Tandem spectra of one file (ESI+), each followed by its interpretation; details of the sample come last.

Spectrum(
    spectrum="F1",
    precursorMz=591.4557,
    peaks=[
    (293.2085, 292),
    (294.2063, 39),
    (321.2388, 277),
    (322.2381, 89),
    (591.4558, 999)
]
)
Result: Best ion formula, uncertain: C34H64NaO6+. A better scan would help confirm this. Confidence 0.71. It comes off at 8.6 min.

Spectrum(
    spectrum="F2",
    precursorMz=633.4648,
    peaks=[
    (319.2207, 117, "C18H32NaO3+"),
    (337.2315, 999, "C18H34NaO4+"),
    (338.2365, 191),
    (633.4644, 117, "C36H66NaO7+ (precursor)")
]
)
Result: Ion C36H66NaO7+, likely [M+Na]+ of C36H66O7; structure open. Confidence 0.71. It comes off at 8.0 min.
Structure candidates for C36H66O7 [M+Na]+, most likely first: CCCCCC=CCC(O)C(O)CCCCCCCC(=O)OC(CCCCCCCC(=O)O)C(O)CC=CCCCCC (in silico) (6%) | CCCCCC=CCC(O)C(O)CCCCCCCC(=O)OC(CC=CCCCCC)C(O)CCCCCCCC(=O)O (in silico) (3%) | CCCCCCC(O)CC=CCCCCCCC(O)C(=O)OC(CCCCCCC=CCC(O)CCCCCC)C(=O)O (in silico) (3%) | none of these (88%)

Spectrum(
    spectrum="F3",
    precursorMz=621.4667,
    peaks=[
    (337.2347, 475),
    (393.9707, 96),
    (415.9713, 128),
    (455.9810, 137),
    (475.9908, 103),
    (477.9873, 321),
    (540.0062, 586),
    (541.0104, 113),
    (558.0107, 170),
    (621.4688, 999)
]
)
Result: Best ion formula, uncertain: C35H66NaO7+. A better scan would help confirm this. Some main peaks are unassigned, so the spectrum may be mixed. It comes off at 8.4 min.

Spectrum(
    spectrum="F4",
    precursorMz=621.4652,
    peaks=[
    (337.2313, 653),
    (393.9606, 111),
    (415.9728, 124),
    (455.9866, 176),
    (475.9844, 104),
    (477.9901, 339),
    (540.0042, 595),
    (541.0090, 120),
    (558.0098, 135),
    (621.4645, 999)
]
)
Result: Best ion formula, uncertain: C35H66NaO7+. A better scan would help confirm this. It comes off at 8.4 min.

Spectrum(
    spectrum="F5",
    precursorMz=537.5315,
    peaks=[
    (281.2940, 142, "C18H37N2+"),
    (282.2786, 999, "C18H36NO+"),
    (283.2823, 169),
    (299.3086, 112),
    (309.0806, 41)
]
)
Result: Ion C34H69N2O2+, likely [M+H]+ of C34H68N2O2; structure open. A better scan would help confirm this. Confidence 0.90. It comes off at 10.1 min.
Structure candidates for C34H68N2O2 [M+H]+, most likely first: N-[2-(hexadecanoylamino)ethyl]hexadecanamide, CCCCCCCCCCCCCCCC(=O)NCCNC(=O)CCCCCCCCCCCCCCC (45%) | none of these (55%)

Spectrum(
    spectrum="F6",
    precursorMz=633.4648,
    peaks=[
    (162.9018, 53),
    (188.0177, 51),
    (261.2199, 65, "C18H29O+"),
    (329.2527, 75),
    (335.2180, 216),
    (337.2345, 281),
    (338.2316, 66),
    (353.2565, 59),
    (631.4543, 181),
    (633.4679, 999, "C36H66NaO7+ (precursor)")
]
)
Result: Best ion formula, uncertain: C36H66NaO7+. A better scan would help confirm this. Confidence 0.61. It comes off at 8.1 min.

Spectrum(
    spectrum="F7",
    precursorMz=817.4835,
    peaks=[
    (275.1995, 63, "C18H27O2+"),
    (379.2807, 999),
    (380.2845, 210),
    (389.1791, 115, "C18H29O9+"),
    (415.1912, 155, "C18H32NaO9+"),
    (445.2003, 130),
    (446.2007, 67),
    (447.1794, 55),
    (448.1903, 52),
    (459.1841, 52)
]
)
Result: Tentatively the lipid PI 31:1 (C40H75O13P, [M+Na]+). Another ion of the same compound would help confirm this. Confidence 0.66. It comes off at 8.3 min.

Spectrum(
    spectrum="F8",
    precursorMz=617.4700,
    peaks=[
    (108.0863, 57),
    (162.0851, 65),
    (297.2009, 60, "C15H30NaO4+"),
    (319.1559, 57),
    (319.2235, 999),
    (320.2261, 240),
    (321.2372, 827, "C18H34NaO3+"),
    (322.2300, 167),
    (477.9807, 95),
    (540.0174, 78)
]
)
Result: Best ion formula, uncertain: C36H66NaO6+. A better scan would help confirm this. Confidence 0.71. It comes off at 8.9 min.

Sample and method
Species: Mus musculus
Acquired on: maXis
Preparation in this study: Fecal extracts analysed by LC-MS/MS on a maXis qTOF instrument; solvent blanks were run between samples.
Time: before antibiotics
Method: maXis qTOF, LC-MS/MS
Material: feces
Treatment: antibiotics (ampicillin, vancomycin, neomycin, metronidazole) and bile acid gavage
Project: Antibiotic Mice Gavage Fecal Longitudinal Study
